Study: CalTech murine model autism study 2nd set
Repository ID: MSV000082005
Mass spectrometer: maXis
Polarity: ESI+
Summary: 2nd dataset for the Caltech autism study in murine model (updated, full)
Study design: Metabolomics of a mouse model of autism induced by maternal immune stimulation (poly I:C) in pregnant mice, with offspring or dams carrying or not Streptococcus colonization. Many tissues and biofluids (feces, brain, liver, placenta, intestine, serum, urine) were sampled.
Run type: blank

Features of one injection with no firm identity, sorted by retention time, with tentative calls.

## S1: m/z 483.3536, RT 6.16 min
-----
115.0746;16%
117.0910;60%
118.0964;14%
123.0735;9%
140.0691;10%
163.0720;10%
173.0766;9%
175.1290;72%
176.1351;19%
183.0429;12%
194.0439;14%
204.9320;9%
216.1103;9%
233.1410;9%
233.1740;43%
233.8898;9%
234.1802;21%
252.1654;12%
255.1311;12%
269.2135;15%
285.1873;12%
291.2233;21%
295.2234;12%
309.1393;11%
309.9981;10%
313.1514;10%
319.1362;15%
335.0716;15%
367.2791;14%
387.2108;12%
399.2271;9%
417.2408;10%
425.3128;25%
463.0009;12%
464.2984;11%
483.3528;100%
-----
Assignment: Composition C24H51O9+; not identified further. Some main peaks are unassigned, so the spectrum may be mixed.

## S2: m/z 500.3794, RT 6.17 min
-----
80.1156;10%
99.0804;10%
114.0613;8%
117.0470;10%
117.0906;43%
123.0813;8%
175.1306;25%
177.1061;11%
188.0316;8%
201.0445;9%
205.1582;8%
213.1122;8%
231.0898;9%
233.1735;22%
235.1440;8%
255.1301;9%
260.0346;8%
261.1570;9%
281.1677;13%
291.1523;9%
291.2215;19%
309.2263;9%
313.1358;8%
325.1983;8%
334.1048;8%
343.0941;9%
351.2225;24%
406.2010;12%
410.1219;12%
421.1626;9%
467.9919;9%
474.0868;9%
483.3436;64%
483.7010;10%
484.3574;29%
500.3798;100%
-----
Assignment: Best ion formula, uncertain: C24H54NO9+. Another ion of the same compound would help confirm this.

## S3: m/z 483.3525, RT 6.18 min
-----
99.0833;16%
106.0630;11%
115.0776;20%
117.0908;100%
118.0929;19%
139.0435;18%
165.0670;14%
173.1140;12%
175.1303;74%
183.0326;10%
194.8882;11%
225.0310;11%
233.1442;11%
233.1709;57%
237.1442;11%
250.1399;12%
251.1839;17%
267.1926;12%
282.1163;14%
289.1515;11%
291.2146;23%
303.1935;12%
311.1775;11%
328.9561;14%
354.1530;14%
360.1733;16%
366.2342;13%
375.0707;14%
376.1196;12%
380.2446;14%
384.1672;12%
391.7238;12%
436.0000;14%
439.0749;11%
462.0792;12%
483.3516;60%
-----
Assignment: [M+H]+ of C24H50O9, probably PPG (8), CC(O)COC(C)COC(C)COC(C)COC(C)COC(C)COC(C)COC(C)CO. Some main peaks are unassigned, so the spectrum may be mixed.

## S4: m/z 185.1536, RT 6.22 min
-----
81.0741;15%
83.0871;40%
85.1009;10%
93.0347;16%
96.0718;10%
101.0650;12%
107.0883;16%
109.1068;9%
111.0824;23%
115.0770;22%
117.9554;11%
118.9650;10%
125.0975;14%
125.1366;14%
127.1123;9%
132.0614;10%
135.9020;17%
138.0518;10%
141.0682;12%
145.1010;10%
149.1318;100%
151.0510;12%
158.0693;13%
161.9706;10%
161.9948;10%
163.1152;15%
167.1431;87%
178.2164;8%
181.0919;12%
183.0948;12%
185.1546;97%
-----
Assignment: Tentatively gamma-Undecalactone, CCCCCCCC1CCC(=O)O1 or a related isomer (C11H20O2, [M+H]+).

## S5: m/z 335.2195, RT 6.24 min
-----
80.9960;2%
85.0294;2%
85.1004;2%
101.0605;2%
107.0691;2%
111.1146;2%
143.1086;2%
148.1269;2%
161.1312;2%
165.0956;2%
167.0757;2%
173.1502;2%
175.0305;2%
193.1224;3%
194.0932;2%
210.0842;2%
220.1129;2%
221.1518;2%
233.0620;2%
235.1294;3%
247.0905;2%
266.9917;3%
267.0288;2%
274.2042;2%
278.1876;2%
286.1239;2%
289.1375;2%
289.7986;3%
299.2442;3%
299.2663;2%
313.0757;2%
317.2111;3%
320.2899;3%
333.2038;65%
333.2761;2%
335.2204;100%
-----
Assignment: Best ion formula, uncertain: C18H32NaO4+.

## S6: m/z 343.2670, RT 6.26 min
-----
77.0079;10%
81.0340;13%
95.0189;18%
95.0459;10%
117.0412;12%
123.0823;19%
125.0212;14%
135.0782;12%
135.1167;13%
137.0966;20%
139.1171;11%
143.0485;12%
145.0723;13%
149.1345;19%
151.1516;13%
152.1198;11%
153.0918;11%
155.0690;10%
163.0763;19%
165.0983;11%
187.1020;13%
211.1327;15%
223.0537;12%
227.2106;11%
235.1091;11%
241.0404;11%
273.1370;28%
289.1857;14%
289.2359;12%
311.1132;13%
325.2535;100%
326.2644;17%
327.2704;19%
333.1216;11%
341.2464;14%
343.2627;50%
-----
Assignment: Neutral losses: 3 H2O to 289.2359. Fragments with one fitting formula: 135.1167 C10H15+.

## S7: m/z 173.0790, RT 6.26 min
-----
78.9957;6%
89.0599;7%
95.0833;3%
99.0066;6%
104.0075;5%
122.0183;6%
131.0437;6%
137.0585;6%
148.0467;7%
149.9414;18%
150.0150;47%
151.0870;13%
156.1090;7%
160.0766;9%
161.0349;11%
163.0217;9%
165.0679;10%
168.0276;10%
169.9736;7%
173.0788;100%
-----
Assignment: Neutral losses: 2 H2O to 137.0585. Fragments with one fitting formula: 89.0599 C4H9O2+.

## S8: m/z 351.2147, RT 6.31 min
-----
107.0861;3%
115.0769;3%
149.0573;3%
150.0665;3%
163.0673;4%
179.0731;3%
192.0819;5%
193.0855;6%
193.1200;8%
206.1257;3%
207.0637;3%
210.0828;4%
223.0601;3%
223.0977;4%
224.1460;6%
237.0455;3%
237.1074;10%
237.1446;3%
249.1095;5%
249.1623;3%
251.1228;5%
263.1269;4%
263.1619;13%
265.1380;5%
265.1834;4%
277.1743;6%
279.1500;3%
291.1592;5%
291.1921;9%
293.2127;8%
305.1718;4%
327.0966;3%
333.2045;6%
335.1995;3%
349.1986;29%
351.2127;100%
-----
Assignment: Neutral losses: H2O to 333.2045, C2H6O to 305.1718, C2H4O2 to 291.1921. Fragments with one fitting formula: 107.0861 C8H11+. Formula candidates: C15H31N2O7+ 0.13.

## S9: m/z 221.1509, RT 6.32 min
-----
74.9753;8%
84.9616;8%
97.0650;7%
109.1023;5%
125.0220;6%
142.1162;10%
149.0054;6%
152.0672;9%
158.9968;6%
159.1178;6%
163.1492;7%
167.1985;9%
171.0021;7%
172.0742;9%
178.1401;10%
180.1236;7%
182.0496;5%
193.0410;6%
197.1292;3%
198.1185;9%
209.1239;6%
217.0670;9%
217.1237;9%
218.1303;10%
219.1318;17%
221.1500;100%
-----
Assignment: Fragments with one fitting formula: 109.1023 C8H13+.

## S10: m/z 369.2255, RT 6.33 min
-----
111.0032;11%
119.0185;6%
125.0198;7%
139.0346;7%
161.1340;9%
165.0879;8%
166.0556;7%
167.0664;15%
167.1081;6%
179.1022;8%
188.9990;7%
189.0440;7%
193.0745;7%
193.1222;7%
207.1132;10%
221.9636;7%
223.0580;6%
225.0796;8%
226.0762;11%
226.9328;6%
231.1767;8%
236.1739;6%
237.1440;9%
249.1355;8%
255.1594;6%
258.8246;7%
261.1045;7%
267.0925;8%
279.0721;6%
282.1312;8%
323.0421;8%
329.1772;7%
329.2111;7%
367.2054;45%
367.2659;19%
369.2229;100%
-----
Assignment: Fragments with one fitting formula: 161.1340 C12H17+.

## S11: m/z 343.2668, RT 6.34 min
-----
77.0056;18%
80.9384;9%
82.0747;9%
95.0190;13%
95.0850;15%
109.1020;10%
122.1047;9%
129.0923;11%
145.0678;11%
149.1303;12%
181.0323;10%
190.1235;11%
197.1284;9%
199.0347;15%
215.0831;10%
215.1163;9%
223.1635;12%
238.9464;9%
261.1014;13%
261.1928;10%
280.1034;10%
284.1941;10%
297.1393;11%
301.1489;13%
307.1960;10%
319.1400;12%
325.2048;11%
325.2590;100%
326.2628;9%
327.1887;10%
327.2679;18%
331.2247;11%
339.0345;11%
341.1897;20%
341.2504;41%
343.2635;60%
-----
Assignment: Neutral losses: C3H9N to 284.1941. Fragments with one fitting formula: 129.0923 C7H13O2+, 109.1020 C8H13+. Formula candidates: C20H39O2S+ 0.11.

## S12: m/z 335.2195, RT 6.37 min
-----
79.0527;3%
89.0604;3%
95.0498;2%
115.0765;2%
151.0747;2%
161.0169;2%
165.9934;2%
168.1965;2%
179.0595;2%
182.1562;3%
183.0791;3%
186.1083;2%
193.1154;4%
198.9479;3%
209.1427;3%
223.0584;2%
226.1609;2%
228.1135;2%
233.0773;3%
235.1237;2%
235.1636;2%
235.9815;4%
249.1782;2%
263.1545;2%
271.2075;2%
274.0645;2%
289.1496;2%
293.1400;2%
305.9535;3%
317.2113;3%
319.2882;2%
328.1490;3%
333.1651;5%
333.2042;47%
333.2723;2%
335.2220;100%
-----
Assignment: C18H32NaO4+; most likely C18H32O4 as [M+Na]+. No structure assigned.

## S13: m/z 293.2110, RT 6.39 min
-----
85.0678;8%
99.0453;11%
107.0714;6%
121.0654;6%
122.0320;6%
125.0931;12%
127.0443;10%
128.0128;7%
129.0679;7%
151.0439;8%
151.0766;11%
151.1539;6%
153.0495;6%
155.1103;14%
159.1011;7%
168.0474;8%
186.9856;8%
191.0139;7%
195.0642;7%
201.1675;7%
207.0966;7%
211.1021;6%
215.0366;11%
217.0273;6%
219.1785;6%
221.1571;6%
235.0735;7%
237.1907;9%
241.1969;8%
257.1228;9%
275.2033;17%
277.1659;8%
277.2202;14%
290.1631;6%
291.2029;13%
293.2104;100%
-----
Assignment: Best ion formula, uncertain: C18H29O3+.

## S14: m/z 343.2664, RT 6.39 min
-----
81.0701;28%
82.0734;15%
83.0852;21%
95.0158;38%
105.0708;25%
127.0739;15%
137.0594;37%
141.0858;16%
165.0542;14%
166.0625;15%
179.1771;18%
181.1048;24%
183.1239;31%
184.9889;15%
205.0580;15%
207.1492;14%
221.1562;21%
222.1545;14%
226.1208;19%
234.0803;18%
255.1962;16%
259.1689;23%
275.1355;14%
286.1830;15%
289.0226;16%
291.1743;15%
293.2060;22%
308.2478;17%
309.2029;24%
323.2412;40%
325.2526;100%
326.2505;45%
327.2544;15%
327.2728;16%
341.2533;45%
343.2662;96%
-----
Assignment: Fragments with one fitting formula: 105.0708 C8H9+, 83.0852 C6H11+, 81.0701 C6H9+.

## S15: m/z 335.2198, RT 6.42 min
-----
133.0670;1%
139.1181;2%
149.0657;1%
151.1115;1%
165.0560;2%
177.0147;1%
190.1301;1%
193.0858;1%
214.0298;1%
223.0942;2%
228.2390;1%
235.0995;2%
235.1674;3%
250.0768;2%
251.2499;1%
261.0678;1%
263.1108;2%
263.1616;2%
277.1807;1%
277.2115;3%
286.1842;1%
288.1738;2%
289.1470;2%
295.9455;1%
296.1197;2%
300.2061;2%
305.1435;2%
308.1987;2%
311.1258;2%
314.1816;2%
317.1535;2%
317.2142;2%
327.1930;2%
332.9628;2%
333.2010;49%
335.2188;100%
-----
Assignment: Best ion formula, uncertain: C18H32NaO4+. This scan alone may not settle the call.

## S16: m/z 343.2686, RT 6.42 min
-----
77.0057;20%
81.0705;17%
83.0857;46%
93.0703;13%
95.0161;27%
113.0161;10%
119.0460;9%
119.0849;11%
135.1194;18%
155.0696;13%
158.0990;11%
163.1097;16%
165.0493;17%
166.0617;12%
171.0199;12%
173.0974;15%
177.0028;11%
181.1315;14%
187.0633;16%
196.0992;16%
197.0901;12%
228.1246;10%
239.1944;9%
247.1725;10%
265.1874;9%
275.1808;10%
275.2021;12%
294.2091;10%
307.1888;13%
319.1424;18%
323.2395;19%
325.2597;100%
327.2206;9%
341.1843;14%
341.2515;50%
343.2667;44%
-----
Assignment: Neutral losses: H2O to 325.2597. Fragments with one fitting formula: 93.0703 C7H9+, 83.0857 C6H11+, 81.0705 C6H9+.
